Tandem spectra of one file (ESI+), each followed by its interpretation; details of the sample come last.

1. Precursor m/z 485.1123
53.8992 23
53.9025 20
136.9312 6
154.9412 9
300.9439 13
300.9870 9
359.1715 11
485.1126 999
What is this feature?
Best ion formula, uncertain: C23H21F3N2NaO3S+. This ion alone may not settle the call. RT = 8.5 min Collision energy 40.

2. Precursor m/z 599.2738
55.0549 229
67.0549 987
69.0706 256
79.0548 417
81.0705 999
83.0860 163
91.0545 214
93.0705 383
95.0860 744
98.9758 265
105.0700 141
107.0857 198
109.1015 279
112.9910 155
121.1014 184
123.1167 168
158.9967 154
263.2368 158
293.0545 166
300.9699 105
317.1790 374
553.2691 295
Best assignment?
Fragments with one fitting formula: 109.1015 C8H13+, 95.0860 C7H11+, 93.0705 C7H9+, 81.0705 C6H9+, 79.0548 C6H7+, 69.0706 C5H9+, 67.0549 C5H7+, 55.0549 C4H7+. Candidate ion formulas, none certain: C26H47O13S+, score 0.11. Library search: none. The spectrum may be mixed. RT = 8.5 min Collision energy 40.

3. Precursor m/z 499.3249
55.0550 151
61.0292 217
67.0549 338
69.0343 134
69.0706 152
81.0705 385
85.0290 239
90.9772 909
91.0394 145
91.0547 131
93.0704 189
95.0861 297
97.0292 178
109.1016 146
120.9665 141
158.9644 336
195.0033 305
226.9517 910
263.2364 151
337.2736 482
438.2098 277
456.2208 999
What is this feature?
Losses from the precursor: C6H10O5 to 337.2736. Fragments with one fitting formula: 97.0292 C5H5O2+, 95.0861 C7H11+, 93.0704 C7H9+, 85.0290 C4H5O2+, 81.0705 C6H9+, 69.0706 C5H9+, 67.0549 C5H7+, 61.0292 C2H5O2+. No confident formula. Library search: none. The spectrum may be mixed. RT = 8.5 min Collision energy 40.

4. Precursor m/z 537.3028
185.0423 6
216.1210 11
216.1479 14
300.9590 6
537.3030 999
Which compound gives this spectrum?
Best ion formula, uncertain: C27H46NaO9+. This scan alone may not settle the call. RT = 8.5 min Collision energy 40.

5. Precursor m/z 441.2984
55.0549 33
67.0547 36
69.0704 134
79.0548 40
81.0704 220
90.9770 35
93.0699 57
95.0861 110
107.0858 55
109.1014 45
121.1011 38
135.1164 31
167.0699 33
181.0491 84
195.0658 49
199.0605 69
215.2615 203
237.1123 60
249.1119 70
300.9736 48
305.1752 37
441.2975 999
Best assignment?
Fragments with one fitting formula: 121.1011 C9H13+, 109.1014 C8H13+, 107.0858 C8H11+, 95.0861 C7H11+, 93.0699 C7H9+, 81.0704 C6H9+, 79.0548 C6H7+, 69.0704 C5H9+. No confident formula. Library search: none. RT = 8.5 min Collision energy 40.

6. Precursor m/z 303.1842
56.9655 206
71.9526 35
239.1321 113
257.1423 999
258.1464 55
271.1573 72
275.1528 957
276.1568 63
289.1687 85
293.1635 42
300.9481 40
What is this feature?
Reads as metal adduct ion. RT = 8.5 min Collision energy 40.

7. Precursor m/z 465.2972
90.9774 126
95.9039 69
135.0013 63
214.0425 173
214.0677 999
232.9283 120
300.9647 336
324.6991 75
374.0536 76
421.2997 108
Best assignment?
Composition C28H42NaO4+; not identified further. This ion alone may not settle the call. The spectrum may be mixed. RT = 8.5 min Collision energy 40.

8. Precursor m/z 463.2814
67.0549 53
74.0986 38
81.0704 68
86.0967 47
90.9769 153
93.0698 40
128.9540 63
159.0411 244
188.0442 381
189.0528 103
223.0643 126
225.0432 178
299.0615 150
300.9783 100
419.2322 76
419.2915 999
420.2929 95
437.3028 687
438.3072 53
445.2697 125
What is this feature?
Losses from the precursor: CO2 to 419.2915. Fragments with one fitting formula: 81.0704 C6H9+, 67.0549 C5H7+. No confident formula. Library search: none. RT = 8.5 min Collision energy 40.

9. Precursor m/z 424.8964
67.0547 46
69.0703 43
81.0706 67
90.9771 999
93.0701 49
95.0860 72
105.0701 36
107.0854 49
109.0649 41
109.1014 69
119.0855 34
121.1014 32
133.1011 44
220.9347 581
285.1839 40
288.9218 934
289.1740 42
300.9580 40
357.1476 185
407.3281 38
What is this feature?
Fragments with one fitting formula: 109.1014 C8H13+, 95.0860 C7H11+, 81.0706 C6H9+. No confident formula. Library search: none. The spectrum may be mixed. RT = 8.5 min Collision energy 40.

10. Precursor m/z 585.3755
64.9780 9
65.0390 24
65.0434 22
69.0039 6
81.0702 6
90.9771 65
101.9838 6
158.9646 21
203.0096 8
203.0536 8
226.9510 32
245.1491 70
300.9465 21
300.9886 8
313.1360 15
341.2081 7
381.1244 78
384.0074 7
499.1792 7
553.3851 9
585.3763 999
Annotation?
Fragments with one fitting formula: 81.0702 C6H9+, 65.0390 C5H5+. No confident formula. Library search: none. RT = 8.5 min Collision energy 40.

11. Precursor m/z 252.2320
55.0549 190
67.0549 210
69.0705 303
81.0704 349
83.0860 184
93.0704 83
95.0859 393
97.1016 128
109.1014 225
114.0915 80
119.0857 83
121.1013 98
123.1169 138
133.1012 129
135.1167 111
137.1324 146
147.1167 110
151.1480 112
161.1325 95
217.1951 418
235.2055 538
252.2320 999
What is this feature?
Losses from the precursor: NH3 to 235.2055, H2O + NH3 to 217.1951. A weak lead: FA 16:2 amide, C16H29NO, [M+H]+. RT = 8.5 min Collision energy 40.

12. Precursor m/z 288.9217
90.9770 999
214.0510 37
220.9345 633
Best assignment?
Reads as inorganic or metal-containing ion. RT = 8.6 min Collision energy 40.

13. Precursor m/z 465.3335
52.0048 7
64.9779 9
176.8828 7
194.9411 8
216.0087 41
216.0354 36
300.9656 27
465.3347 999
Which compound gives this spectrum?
Composition C29H46NaO3+; not identified further. This ion alone may not settle the call. The spectrum may be mixed. RT = 8.6 min Collision energy 40.

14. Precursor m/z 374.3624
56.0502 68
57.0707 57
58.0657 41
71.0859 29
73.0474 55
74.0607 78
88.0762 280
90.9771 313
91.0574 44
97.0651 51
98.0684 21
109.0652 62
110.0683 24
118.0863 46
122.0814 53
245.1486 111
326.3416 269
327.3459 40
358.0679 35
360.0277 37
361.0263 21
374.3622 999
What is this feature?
Composition C22H48NO3+; not identified further. Likely class: Organonitrogen compounds. This scan alone may not settle the call. The spectrum may be mixed. RT = 8.6 min Collision energy 40.

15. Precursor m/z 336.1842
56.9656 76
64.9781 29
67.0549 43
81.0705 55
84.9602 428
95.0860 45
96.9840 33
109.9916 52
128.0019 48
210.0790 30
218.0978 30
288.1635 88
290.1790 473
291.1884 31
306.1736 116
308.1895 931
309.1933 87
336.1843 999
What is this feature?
Likely calcium adduct ion: CaC17H30NO3+. RT = 8.6 min Collision energy 40.

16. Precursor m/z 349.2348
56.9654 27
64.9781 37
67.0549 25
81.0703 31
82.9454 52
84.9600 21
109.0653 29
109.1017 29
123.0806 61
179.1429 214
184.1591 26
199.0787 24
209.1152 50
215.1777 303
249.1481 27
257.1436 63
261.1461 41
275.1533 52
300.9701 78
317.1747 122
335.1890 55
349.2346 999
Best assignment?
Fragments with one fitting formula: 123.0806 C8H11O+, 109.1017 C8H13+, 109.0653 C7H9O+, 81.0703 C6H9+, 67.0549 C5H7+. No confident formula. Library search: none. RT = 8.6 min Collision energy 40.

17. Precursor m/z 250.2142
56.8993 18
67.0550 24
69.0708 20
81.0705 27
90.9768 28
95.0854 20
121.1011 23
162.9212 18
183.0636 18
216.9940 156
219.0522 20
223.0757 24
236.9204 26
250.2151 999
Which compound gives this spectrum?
Composition C14H29NNaO+; not identified further. This ion alone may not settle the call. RT = 8.6 min Collision energy 40.

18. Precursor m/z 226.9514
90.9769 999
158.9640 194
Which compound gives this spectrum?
Likely salt cluster ion: C3HO4F3Na3+. RT = 8.6 min Collision energy 40.

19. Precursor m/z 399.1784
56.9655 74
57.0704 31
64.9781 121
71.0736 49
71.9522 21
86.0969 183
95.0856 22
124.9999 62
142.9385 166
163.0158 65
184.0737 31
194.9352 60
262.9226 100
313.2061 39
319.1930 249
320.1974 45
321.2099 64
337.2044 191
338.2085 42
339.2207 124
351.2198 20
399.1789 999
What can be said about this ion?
Fragments with one fitting formula: 95.0856 C7H11+, 86.0969 C5H12N+, 57.0704 C4H9+. No confident formula. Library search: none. The spectrum may be mixed. RT = 8.6 min Collision energy 40.

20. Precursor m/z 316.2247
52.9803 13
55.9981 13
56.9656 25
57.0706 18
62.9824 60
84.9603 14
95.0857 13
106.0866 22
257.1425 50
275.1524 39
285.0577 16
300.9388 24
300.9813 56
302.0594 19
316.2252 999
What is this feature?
Composition C18H31NNaO2+; not identified further. This ion alone may not settle the call. RT = 8.6 min Collision energy 40.

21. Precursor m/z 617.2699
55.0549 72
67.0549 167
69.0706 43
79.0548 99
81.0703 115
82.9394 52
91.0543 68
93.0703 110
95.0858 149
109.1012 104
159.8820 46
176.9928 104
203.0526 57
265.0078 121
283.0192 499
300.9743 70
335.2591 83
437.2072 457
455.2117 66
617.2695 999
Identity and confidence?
Losses from the precursor: C6H12O6 to 437.2072. Assigned ions: 437.2072 C21H35NaO6P+, 283.0192 C6H13NaO9P+, 95.0858 C7H11+, 67.0549 C5H7+. A weak lead: LPI 18:3, C27H47O12P, [M+Na]+. RT = 8.6 min Collision energy 40.

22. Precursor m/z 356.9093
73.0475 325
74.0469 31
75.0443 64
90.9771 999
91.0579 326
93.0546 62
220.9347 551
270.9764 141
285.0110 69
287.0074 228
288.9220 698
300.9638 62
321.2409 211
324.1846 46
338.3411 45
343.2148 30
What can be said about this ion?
Fragments with one fitting formula: 93.0546 C3H9O3+, 75.0443 C3H7O2+. No confident formula. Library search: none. The spectrum may be mixed. RT = 8.6 min Collision energy 40.

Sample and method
Organism: Triticum aestivum
MS platform: Thermo Q Exactive HF-X Orbitrap
Extract: 80% methanol
Strain: Zhoumai 22
Method: positive polarity, C18
Material: grain
Sample: chromatography: Reversed phase; Thermo Hypersil GOLD C18 (100 x 2.1mm, 1.9um); cultivar: ZM22
Study: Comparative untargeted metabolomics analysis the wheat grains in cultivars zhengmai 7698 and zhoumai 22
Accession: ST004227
